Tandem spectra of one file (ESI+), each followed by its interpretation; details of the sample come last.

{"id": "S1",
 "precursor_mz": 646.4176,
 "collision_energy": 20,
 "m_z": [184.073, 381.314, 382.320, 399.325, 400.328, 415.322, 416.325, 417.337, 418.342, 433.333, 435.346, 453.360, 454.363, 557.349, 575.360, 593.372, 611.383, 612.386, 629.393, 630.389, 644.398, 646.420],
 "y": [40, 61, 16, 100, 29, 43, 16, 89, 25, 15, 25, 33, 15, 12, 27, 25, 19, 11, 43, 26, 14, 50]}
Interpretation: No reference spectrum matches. No confident formula. Neutral losses: NH3 to 629.393, H2O + NH3 to 611.383. Retention time: 351 s.

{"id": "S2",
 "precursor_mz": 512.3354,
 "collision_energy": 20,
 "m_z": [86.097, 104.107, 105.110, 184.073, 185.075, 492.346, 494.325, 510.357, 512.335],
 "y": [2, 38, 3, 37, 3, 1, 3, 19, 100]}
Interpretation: Tentatively the lipid LPC 16:0;O (C24H50NO8P, [M+H]+). A better scan would help confirm this. Confidence 0.78. Retention time: 345 s.
Fragment ions: m/z 86.097 C5H12N+ | m/z 104.107 C5H14NO+ | m/z 184.073 C5H15NO4P+ | m/z 494.325 C24H49NO7P+ | m/z 512.335 C24H51NO8P+ precursor

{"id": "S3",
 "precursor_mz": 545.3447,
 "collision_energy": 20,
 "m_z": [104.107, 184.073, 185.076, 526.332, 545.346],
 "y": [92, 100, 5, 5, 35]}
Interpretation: Tentatively the lipid LPC 20:4 (C28H50NO7P, [M+H]+). The selected precursor is its M+1 isotope peak. Confidence 0.59. Retention time: 372 s.

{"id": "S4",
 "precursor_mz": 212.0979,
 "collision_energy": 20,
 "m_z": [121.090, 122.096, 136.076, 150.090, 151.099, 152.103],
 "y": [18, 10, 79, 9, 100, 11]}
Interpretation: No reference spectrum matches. No confident formula. Retention time: 366 s.

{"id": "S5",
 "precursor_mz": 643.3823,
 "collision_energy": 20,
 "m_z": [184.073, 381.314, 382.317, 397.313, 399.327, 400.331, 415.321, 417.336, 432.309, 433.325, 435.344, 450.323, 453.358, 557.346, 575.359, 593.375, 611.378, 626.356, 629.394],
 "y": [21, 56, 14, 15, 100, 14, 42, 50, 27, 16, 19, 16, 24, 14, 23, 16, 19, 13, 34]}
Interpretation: Ion C32H55N2O11+, likely [M+NH4]+ of C32H51NO11; structure open. A better scan would help confirm this. Confidence 0.78. Retention time: 355 s.
Fragment ions: m/z 397.313 C27H41O2+ | m/z 399.327 C27H43O2+ | m/z 432.309 C26H42NO4+ | m/z 450.323 C26H44NO5+ | m/z 557.346 C28H49N2O9+ | m/z 575.359 C28H51N2O10+ | m/z 626.356 C32H52NO11+
Possible structures for C32H51NO11 [M+NH4]+ (probability): Glycochenodeoxycholic acid 3-glucuronide, CC(CCC(=O)NCC(=O)O)C1CCC2C3C(O)CC4CC(OC5OC(C(=O)O)C(O)C(O)C5O)CCC4(C)C3CCC12C: 13% | CC(CCC(=O)NCC(=O)O)C1CCC2C3CCC4CC(OC5OC(C(=O)O)C(O)C(O)C5O)CCC4(C)C3CC(O)C12C (in silico): 5% | other: 82%

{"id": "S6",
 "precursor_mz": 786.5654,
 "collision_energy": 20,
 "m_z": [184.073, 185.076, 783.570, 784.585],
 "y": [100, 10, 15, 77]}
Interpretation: Ion C43H81NO9P+, likely [M+H]+ of C43H80NO9P; structure open. Confidence 0.82. Retention time: 369 s.
Fragment ions: m/z 184.073 C5H15NO4P+

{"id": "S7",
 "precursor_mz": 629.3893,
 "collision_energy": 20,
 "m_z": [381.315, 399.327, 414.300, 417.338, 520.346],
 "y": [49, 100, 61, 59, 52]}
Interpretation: Tentative composition C33H57O11+. This ion alone may not settle the call. Confidence 0.72. Retention time: 352 s.
Fragment ions: m/z 399.327 C27H43O2+ | m/z 417.338 C27H45O3+

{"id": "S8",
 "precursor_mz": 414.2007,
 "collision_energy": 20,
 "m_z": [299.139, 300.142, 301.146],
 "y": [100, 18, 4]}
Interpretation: Tentative composition C22H28N3O5+. Confidence 0.72. Retention time: 364 s.
Fragment ions: m/z 299.139 C17H19N2O3+

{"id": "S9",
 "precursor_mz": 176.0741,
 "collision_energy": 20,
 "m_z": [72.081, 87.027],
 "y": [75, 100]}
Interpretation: Ion C7H14NO2S+, likely [M+H]+ of C7H13NO2S; structure open. Class: Carboxylic acids and derivatives. Confidence 0.99. Retention time: 352 s.
Fragment ions: m/z 72.081 C4H10N+ | m/z 87.027 C4H7S+
Possible structures for C7H13NO2S [M+H]+ (probability): 2,5,5-trimethylthiazolidine-4-carboxylic acid, CC1NC(C(=O)O)C(C)(C)S1: 11% | 2-propyl-1,3-thiazolidine-4-carboxylic acid, CCCC1NC(C(=O)O)CS1: 6% | 5,6-dimethylthiomorpholine-3-carboxylic acid, CC1NC(C(=O)O)CSC1C: 4% | other: 79%

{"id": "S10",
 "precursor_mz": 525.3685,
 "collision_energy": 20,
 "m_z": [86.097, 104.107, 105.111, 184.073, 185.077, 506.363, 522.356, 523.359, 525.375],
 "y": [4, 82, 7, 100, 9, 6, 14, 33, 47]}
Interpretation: The ion is C26H55NO7P+. The selected precursor is its M+1 isotope peak. Confidence 0.92. Retention time: 375 s.

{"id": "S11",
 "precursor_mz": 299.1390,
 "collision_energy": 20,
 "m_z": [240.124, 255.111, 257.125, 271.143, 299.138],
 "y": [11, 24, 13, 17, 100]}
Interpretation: Ion C17H19N2O3+, likely [M+H]+ of C17H18N2O3; structure open. A better scan would help confirm this. Confidence 0.80. Retention time: 365 s.
Fragment ions: m/z 255.111 C15H15N2O2+ | m/z 271.143 C16H19N2O2+ | m/z 299.138 C17H19N2O3+ precursor
Possible structures for C17H18N2O3 [M+H]+ (probability): COc1c2c(cc3c(C)cc(=O)n(C)c13)c(C)cc(=O)n2C: 19% | CCc1cc(=O)n(C)c2c3c4c(cc12)C(C)=CC(O)N4CO3: 3% | other: 78%

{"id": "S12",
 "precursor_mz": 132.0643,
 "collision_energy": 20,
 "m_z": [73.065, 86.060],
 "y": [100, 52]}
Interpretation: Ion C5H10NO3+, likely [M+H]+ of C5H9NO3; structure open. Class: Carboxylic acids and derivatives. Confidence 0.96. Retention time: 360 s.
Fragment ions: m/z 73.065 C4H9O+ | m/z 86.060 C4H8NO+
Possible structures for C5H9NO3 [M+H]+ (probability): N-acetylalanine, CC(=O)NC(C)C(=O)O: 18% | 4-hydroxybut-2-enyl carbamate, NC(=O)OCC=CCO: 6% | 4-hydroxyproline, O=C(O)C1CC(O)CN1: 6% | other: 70%

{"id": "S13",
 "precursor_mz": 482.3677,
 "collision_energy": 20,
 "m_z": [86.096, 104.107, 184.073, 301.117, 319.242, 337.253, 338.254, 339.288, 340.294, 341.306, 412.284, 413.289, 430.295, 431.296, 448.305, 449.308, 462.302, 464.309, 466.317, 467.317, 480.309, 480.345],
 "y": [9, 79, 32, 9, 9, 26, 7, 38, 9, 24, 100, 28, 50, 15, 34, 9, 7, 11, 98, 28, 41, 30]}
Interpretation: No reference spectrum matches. No confident formula. Fragments with one fitting formula: 104.107 C5H14NO+, 86.096 C5H12N+. The spectrum may be mixed. Retention time: 359 s.

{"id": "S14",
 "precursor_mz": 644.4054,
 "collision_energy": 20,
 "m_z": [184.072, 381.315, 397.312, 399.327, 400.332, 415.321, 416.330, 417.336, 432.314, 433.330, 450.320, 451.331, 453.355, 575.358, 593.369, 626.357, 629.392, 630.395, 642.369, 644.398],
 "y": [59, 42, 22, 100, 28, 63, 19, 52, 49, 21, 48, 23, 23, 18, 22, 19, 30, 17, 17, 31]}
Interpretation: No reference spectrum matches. Formula candidates: C37H59NO6P+ 0.09. Retention time: 358 s.

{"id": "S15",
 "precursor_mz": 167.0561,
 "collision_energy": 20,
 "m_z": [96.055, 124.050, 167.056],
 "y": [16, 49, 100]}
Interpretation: Ion C6H7N4O2+, likely [M+H]+ of C6H6N4O2; structure open. A better scan would help confirm this. Confidence 0.93. Retention time: 348 s.
Fragment ions: m/z 96.055 C4H6N3+ | m/z 124.050 C5H6N3O+ | m/z 167.056 C6H7N4O2+ precursor
Possible structures for C6H6N4O2 [M+H]+ (probability): 3-Methylxanthine, Cn1c(=O)[nH]c(=O)c2[nH]cnc21: 43% | 7-methylxanthine, Cn1cnc2nc(O)nc(O)c21: 6% | other: 51%

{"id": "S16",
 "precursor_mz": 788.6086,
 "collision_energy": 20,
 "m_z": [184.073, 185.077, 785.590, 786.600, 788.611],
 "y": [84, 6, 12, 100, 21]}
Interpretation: Tentative composition C44H87NO8P+. Retention time: 374 s.

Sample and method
Species: Homo sapiens
MS platform: Bruker Impact II QqTOF
Preparation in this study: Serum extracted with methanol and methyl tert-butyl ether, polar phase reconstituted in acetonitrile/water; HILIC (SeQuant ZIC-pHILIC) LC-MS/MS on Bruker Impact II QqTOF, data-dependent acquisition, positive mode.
This injection: material: serum; method: HILIC; SeQuant ZIC-pHILIC Column; Bruker Impact II QqTOF; clinical group: compensated NAFLD-related cirrhosis; chromatography: HILIC; SeQuant ZIC-pHILIC Column
Title: Cirrhosis-related metabolomics study
Accession: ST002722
